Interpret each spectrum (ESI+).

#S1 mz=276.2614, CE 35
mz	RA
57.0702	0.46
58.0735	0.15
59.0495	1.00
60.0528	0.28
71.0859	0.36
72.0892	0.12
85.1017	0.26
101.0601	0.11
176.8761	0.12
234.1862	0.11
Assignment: Likely formula C16H34O3 ([M+H]+, ion C16H35O3+). What was isolated is the M+1 isotope of that ion. (p = 0.92). RT 16.2 min.

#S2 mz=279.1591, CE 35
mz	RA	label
57.0702	0.16	C4H9+
59.0495	0.29	C3H7O+
60.0527	0.04
71.0859	0.06	C5H11+
85.1014	0.04	C6H13+
103.0759	0.16	C5H11O2+
121.0288	0.04
149.0239	1.00	C8H5O3+
201.0470	0.03
219.0576	0.08
Assignment: Likely formula C16H22O4 ([M+H]+, ion C16H23O4+). Likely class: Benzene and substituted derivatives. (p = 0.82). RT 16.2 min.
Candidates for C16H22O4 [M+H]+, with the chance of each: Octyl hydrogen phthalate, CCCCCCCCOC(=O)c1ccccc1C(=O)O, p=0.16; Diisobutyl phthalate, CC(C)COC(=O)c1ccccc1C(=O)OCC(C)C, p=0.07; Dibutyl phthalate, CCCCOC(=O)c1ccccc1C(=O)OCCCC, p=0.06; none of these, p=0.71

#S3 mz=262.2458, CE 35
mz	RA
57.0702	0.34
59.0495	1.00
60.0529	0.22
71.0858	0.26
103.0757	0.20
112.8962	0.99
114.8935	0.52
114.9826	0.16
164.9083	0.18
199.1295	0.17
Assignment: The ion is C15H33O3+. What was isolated is the M+1 isotope of that ion. RT 16.2 min.

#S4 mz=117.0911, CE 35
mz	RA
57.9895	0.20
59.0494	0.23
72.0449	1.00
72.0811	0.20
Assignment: Likely formula C6H12O2 ([M+H]+, ion C6H13O2+). Some main peaks are unassigned, so the spectrum may be mixed. RT 16.2 min.

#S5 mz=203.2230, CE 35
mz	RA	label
58.0655	0.15	C3H8N+
63.0263	0.09
68.0092	0.09
84.0812	0.47	C5H10N+
102.9685	0.09
112.1126	1.00
129.1391	0.57	C7H17N2+ (*CCCCNCCCN)
154.8642	0.08
203.2236	0.09	C10H27N4+ (precursor)
Assignment: Spermine, NCCCNCCCCNCCCN; C10H26N4, [M+H]+. No standard was run. Likely class: Organonitrogen compounds. (p = 0.91). RT 16.2 min.
Candidates for C10H26N4 [M+H]+, with the chance of each: Spermine, NCCCNCCCCNCCCN, p=0.91; none of these, p=0.09

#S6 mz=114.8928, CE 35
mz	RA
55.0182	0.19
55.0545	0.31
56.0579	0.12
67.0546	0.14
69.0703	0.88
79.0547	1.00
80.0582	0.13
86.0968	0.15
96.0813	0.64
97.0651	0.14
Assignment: No formula scored well. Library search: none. The spectrum may be mixed. RT 16.2 min.

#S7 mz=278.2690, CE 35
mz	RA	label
57.0703	0.33	C4H9+
59.0495	1.00	C3H7O+
71.0860	0.30	C5H11+
85.1017	0.28	C6H13+
103.0759	0.72	C5H11O2+
121.0865	0.13	C5H13O3+
149.0239	0.12
201.0466	0.02
219.0574	0.03
Assignment: Tentatively 1-[2-(2-methoxyethoxy)ethoxy]decane, CCCCCCCCCCOCCOCCOC or a related isomer (C15H32O3, [M+NH4]+). Likely class: Organooxygen compounds. (p = 0.52). RT 16.2 min.
Candidates for C15H32O3 [M+NH4]+, with the chance of each: 1-[2-(2-methoxyethoxy)ethoxy]decane, CCCCCCCCCCOCCOCCOC, p=0.52; 2-(1-decoxypropan-2-yloxy)ethanol, CCCCCCCCCCOCC(C)OCCO, p=0.04; none of these, p=0.44

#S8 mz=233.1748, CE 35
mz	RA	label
50.9628	0.07
57.0339	1.00	C3H5O+
59.0495	0.36	C3H7O+
60.9683	0.08
110.8681	0.07
150.1870	0.08
160.1416	0.09
189.0258	0.07
204.0744	0.08
206.0849	0.07
Assignment: Tentative composition C12H25O4+. (p = 0.88). RT 16.2 min.
Candidates for C12H24O4 [M+H]+, with the chance of each: C=C(C)OCC(C)OCC(C)OCC(C)O, p=0.04; 3-[3-(3-prop-2-enoxypropoxy)propoxy]propan-1-ol, C=CCOCCCOCCCOCCCO, p=0.04; CC=COC(C)COCC(C)OCC(C)O (in silico), p=0.03; none of these, p=0.89

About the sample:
Source: Vibrio cholerae
Instrument: Thermo Fusion Orbitrap
This injection: material: bacterial cells; method: hilic pos; strain: N16961 background; factor: mutanat; sample source: Bacterial origin
Study: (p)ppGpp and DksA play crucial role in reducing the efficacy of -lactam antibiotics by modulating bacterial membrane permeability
